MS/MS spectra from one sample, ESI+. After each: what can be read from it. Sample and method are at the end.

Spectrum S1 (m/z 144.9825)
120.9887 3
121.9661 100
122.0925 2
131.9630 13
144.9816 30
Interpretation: Best ion formula, uncertain: C5H2N2NaS+. This scan alone may not settle the call. Some main peaks are unassigned, so the spectrum may be mixed. RT = 10.0 min

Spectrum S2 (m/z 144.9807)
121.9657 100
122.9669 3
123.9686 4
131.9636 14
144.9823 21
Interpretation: Likely inorganic or metal-containing ion. RT = 10.0 min

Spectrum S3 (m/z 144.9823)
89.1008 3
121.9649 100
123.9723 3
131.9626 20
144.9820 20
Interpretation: Best ion formula, uncertain: C5H2N2NaS+. Some main peaks are unassigned, so the spectrum may be mixed. RT = 10.0 min

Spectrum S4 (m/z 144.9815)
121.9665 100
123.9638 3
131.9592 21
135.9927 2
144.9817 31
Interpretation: Likely inorganic or metal-containing ion. RT = 10.1 min

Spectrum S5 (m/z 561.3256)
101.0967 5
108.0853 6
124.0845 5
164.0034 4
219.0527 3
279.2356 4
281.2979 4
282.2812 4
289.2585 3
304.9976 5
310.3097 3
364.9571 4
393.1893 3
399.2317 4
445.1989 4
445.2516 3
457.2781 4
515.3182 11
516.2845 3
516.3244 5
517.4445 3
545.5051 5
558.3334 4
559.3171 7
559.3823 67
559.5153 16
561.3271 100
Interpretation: Mass differences fit CH2O2 to 515.3182. Low-mass fragments fit 101.0967 C6H13O+. RT = 10.1 min

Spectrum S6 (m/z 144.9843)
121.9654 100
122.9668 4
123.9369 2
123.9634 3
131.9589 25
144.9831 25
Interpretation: Likely inorganic or metal-containing ion. This scan alone may not settle the call. RT = 10.2 min

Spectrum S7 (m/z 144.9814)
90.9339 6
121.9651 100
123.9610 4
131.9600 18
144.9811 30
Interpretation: Likely inorganic or metal-containing ion. RT = 10.2 min

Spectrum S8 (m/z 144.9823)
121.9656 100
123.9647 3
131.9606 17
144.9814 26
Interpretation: Likely inorganic or metal-containing ion. RT = 10.3 min

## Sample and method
Species: Homo sapiens
Mass spectrometer: maXis impact HD
Sample: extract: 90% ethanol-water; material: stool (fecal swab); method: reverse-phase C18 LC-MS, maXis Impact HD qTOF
Title: American Gut Phase 1 - Metabolomics
Keywords: human, stool, fecal, metabolome
Accession: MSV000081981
